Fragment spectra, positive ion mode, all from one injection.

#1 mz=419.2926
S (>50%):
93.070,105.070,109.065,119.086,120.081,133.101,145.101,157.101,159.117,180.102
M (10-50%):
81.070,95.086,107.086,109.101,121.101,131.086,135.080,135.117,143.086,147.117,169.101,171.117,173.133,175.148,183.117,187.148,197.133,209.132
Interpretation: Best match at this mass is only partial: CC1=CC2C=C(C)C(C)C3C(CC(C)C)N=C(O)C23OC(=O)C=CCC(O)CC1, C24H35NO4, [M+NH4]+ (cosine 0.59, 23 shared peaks). Ranked ion formulas (unconfirmed): C24H39N2O4+, score 0.09. Low-mass fragments fit 157.101 C12H13+, 145.101 C11H13+, 133.101 C10H13+, 120.081 C8H10N+, 119.086 C9H11+. Commonly read as 120.081 (phenylalanine immonium), though other structures fit. RT 5.9 min.

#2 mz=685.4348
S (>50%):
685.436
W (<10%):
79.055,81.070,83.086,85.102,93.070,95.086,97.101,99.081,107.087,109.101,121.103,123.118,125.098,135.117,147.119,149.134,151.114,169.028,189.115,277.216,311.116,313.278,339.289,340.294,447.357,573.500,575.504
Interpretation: The ion is C42H63NaO4P+. This ion alone may not settle the call. RT 5.9 min.

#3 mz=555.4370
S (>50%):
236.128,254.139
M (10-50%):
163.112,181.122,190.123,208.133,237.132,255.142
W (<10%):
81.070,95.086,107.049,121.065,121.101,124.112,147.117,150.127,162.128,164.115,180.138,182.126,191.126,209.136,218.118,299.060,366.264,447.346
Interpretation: Assigned ions: 254.139 C13H20NO4+, 236.128 C13H18NO3+, 208.133 C12H18NO2+, 181.122 C11H17O2+. Best ion formula, uncertain: C31H59N2O6+. Estimated probability 0.57. RT 5.9 min.

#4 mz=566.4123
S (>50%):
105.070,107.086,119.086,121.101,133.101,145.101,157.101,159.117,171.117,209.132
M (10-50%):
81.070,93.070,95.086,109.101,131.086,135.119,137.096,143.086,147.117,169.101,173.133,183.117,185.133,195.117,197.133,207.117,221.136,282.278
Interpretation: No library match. No confident formula. Low-mass fragments fit 157.101 C12H13+, 145.101 C11H13+, 133.101 C10H13+, 119.086 C9H11+, 107.086 C8H11+. RT 5.9 min.

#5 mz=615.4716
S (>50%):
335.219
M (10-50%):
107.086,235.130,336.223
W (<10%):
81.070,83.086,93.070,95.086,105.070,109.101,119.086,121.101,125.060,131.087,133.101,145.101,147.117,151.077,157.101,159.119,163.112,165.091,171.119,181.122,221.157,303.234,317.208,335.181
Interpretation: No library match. No confident formula. Low-mass fragments fit 145.101 C11H13+, 121.101 C9H13+, 119.086 C9H11+, 107.086 C8H11+, 81.070 C6H9+. RT 5.9 min.

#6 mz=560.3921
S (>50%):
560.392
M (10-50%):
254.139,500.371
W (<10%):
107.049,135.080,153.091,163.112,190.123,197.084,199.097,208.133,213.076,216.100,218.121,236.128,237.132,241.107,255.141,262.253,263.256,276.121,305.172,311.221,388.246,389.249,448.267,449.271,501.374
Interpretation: C31H55NNaO6+; most likely C31H55NO6 as [M+Na]+. No structure assigned. A better scan would help confirm this. Estimated probability 0.79. RT 5.9 min.

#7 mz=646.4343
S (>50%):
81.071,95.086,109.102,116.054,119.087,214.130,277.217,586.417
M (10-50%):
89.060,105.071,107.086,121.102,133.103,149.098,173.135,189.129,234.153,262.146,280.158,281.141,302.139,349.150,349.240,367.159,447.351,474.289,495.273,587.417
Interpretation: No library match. No confident formula. Low-mass fragments fit 109.102 C8H13+, 107.086 C8H11+, 95.086 C7H11+, 89.060 C4H9O2+, 81.071 C6H9+. Commonly read as 89.060 (polyethylene glycol unit), though other structures fit. RT 5.9 min.

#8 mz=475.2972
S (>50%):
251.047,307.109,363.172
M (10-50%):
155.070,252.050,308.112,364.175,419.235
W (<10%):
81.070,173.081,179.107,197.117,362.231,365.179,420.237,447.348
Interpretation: C28H44O4P+; most likely C28H43O4P as [M+H]+. No structure assigned. Likely class: Organic phosphoric acids and derivatives. Estimated probability 0.89. RT 5.9 min.
Ranked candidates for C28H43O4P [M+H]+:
- bis(2,4-ditert-butylphenyl) hydrogen phosphate, CC(C)(C)c1ccc(OP(=O)(O)Oc2ccc(C(C)(C)C)cc2C(C)(C)C)c(C(C)(C)C)c1, p=30%
- bis(2,6-ditert-butylphenyl) hydrogen phosphate, CC(C)(C)c1cccc(C(C)(C)C)c1OP(=O)(O)Oc1c(C(C)(C)C)cccc1C(C)(C)C, p=7%
- CC(C)(C)CC(C)(C)c1ccc(OP(=O)(O)Oc2ccc(C(C)(C)CC(C)(C)C)cc2)cc1, p=4%
- bis(3,5-ditert-butylphenyl) hydrogen phosphate, CC(C)(C)c1cc(OP(=O)(O)Oc2cc(C(C)(C)C)cc(C(C)(C)C)c2)cc(C(C)(C)C)c1, p=3%
- not listed, p=56%

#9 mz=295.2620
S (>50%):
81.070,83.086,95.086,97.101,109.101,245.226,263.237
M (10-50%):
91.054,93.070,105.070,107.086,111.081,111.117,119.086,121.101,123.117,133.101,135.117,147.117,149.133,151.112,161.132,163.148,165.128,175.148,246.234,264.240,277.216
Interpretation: C19H35O2+; most likely C19H34O2 as [M+H]+. No structure assigned. Likely class: Fatty Acyls. Estimated probability 0.83. RT 5.9 min.

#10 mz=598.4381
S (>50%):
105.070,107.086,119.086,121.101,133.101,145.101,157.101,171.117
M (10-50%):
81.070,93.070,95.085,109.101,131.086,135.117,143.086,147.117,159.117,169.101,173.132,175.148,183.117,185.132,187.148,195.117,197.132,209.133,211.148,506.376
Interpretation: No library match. No confident formula. Low-mass fragments fit 157.101 C12H13+, 145.101 C11H13+, 133.101 C10H13+, 121.101 C9H13+, 119.086 C9H11+. RT 6.0 min.

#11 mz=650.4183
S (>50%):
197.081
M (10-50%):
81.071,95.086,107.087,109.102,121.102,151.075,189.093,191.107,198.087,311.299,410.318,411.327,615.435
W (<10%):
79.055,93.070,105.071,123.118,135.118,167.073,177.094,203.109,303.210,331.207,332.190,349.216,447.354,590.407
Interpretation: Best ion formula, uncertain: C34H61NNaO9+. This ion alone may not settle the call. Estimated probability 0.62. RT 6.0 min.

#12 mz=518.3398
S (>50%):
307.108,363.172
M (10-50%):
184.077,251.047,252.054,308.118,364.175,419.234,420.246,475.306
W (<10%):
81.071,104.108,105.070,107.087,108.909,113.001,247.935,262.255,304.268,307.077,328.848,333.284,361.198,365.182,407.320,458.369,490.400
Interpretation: Main product ions: 363.172 C20H28O4P+, 307.108 C16H20O4P+. Best ion formula, uncertain: C30H49NO4P+. Estimated probability 0.70. RT 6.0 min.
Ranked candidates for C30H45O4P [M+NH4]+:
- C=COP(=O)(Oc1ccc(C(C)(C)C)cc1C(C)(C)C)Oc1ccc(C(C)(C)C)cc1C(C)(C)C (in silico), p=18%
- not listed, p=82%

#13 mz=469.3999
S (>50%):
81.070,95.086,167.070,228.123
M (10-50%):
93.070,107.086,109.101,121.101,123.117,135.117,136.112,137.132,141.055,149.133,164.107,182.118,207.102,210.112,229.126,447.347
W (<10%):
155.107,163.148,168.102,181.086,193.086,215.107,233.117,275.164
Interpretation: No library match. Ranked ion formulas (unconfirmed): C27H53N2O4+, score 0.56. The first would be C27H52N2O4 as [M+H]+. Low-mass fragments fit 149.133 C11H17+, 121.101 C9H13+, 109.101 C8H13+, 95.086 C7H11+, 81.070 C6H9+. RT 6.0 min.

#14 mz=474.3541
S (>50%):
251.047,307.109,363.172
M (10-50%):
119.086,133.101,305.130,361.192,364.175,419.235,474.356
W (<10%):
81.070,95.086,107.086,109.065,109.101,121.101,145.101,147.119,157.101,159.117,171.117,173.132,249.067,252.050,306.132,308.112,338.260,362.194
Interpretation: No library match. No confident formula. Low-mass fragments fit 145.101 C11H13+, 133.101 C10H13+, 119.086 C9H11+, 107.086 C8H11+, 95.086 C7H11+. RT 6.0 min.

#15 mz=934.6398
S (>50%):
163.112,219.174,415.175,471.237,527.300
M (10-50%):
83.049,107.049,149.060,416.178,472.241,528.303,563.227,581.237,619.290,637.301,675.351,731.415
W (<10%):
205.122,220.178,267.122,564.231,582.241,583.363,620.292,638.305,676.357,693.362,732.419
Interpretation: Fragments: 471.237 C27H35O7+, 415.175 C23H27O7+. Likely CC(C)(C)c1cc(CCC(=O)OCC(CO)(COC(=O)CCc2cc(C(C)(C)C)c(O)c(C(C)(C)C)c2)COC(=O)CCc2cc(C(C)(C)C)c(O)c(C(C)(C)C)c2)cc(C(C)(C)C)c1O (C56H84O10, [M+NH4]+). Estimated probability 0.75. RT 6.0 min.
Ranked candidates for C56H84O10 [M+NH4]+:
- CC(C)(C)c1cc(CCC(=O)OCC(CO)(COC(=O)CCc2cc(C(C)(C)C)c(O)c(C(C)(C)C)c2)COC(=O)CCc2cc(C(C)(C)C)c(O)c(C(C)(C)C)c2)cc(C(C)(C)C)c1O, p=75%
- not listed, p=25%

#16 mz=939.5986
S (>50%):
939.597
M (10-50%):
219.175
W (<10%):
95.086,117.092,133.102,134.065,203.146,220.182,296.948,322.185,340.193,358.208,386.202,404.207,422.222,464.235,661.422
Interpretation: Best ion formula, uncertain: C56H84NaO10+. Estimated probability 0.62. RT 6.0 min.
Ranked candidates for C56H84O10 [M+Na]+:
- CC(C)(C)c1cc(CCC(=O)OCC(CO)(COC(=O)CCc2cc(C(C)(C)C)c(O)c(C(C)(C)C)c2)COC(=O)CCc2cc(C(C)(C)C)c(O)c(C(C)(C)C)c2)cc(C(C)(C)C)c1O, p=34%
- not listed, p=66%

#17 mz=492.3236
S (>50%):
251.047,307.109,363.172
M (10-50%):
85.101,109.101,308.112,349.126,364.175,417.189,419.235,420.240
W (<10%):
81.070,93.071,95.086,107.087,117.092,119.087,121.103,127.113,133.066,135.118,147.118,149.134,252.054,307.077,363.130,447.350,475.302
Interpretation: Tentatively bis(2,4-ditert-butylphenyl) hydrogen phosphate, CC(C)(C)c1ccc(OP(=O)(O)Oc2ccc(C(C)(C)C)cc2C(C)(C)C)c(C(C)(C)C)c1 (C28H43O4P, [M+NH4]+). Likely class: Organic phosphoric acids and derivatives. Estimated probability 0.60. RT 6.0 min.
Ranked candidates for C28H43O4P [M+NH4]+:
- bis(2,4-ditert-butylphenyl) hydrogen phosphate, CC(C)(C)c1ccc(OP(=O)(O)Oc2ccc(C(C)(C)C)cc2C(C)(C)C)c(C(C)(C)C)c1, p=60%
- bis(2,6-ditert-butylphenyl) hydrogen phosphate, CC(C)(C)c1cccc(C(C)(C)C)c1OP(=O)(O)Oc1c(C(C)(C)C)cccc1C(C)(C)C, p=4%
- bis(3,5-ditert-butylphenyl) hydrogen phosphate, CC(C)(C)c1cc(OP(=O)(O)Oc2cc(C(C)(C)C)cc(C(C)(C)C)c2)cc(C(C)(C)C)c1, p=3%
- not listed, p=33%

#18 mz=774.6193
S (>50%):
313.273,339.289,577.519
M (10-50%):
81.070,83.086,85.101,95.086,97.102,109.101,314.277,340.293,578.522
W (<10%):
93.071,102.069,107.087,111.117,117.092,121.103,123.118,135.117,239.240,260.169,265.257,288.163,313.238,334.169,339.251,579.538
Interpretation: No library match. No confident formula. Low-mass fragments fit 109.101 C8H13+, 97.102 C7H13+, 95.086 C7H11+, 83.086 C6H11+, 81.070 C6H9+. RT 6.1 min.

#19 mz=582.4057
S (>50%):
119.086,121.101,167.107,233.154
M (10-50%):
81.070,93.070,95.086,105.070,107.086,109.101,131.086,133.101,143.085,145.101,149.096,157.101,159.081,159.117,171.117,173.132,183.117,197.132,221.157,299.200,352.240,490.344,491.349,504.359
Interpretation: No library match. No confident formula. Mass differences fit C6H6 to 504.359. Low-mass fragments fit 145.101 C11H13+, 133.101 C10H13+, 121.101 C9H13+, 119.086 C9H11+, 93.070 C7H9+. RT 6.1 min.

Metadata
Species: Zea mays with Bacillus subtilis
Mass spectrometer: Q-Exactive
Preparation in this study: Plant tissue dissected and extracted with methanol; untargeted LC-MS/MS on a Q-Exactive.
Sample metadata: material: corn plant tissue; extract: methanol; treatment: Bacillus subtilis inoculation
Study: Corn-Bacillus Interaction V
